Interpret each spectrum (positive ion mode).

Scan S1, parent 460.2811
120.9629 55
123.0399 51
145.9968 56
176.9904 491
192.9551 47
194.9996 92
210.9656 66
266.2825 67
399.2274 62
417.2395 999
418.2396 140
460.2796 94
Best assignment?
Ion formula C21H44NNaO6P+; adduct and structure open. This ion alone may not settle the call. tR 476 s.

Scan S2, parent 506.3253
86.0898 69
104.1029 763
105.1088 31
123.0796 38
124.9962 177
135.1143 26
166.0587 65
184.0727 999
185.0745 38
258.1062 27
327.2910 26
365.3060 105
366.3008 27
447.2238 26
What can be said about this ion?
Best ion formula, uncertain: C25H49NO7P+. This spectrum alone may not be enough to confirm it. tR 488 s.
Peak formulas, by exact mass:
184.0727: C5H15NO4P+

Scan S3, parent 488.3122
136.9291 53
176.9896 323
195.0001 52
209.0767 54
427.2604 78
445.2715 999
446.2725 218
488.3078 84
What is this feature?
Ion formula C23H48NNaO6P+; adduct and structure open. A better scan would help confirm this. tR 521 s.

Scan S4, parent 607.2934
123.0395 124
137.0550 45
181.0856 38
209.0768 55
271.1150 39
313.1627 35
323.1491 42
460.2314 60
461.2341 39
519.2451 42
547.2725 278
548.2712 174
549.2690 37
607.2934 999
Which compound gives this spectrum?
Best ion formula, uncertain: C36H39N4O5+. tR 645 s.

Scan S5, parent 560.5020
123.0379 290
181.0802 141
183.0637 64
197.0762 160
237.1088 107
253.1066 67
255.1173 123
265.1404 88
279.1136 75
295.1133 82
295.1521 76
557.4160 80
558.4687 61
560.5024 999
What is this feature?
Ion formula C34H67NNaO3+; adduct and structure open. This ion alone may not settle the call. tR 781 s.

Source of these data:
Sample origin: Homo sapiens
Acquired on: maXis
Study design: Longitudinal sputum samples from six adults with cystic fibrosis were collected over about a year through stable periods, exacerbations and antibiotic treatment. The study examines how the microbiome and metabolome change over time and across disease states.
Extract: ethyl acetate and methanol
Material: sputum
Method: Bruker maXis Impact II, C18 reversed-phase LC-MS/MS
Clinical group: cystic fibrosis
Title: Longitudinal CF Sputum Samples
Keywords: Cystic Fibrosis
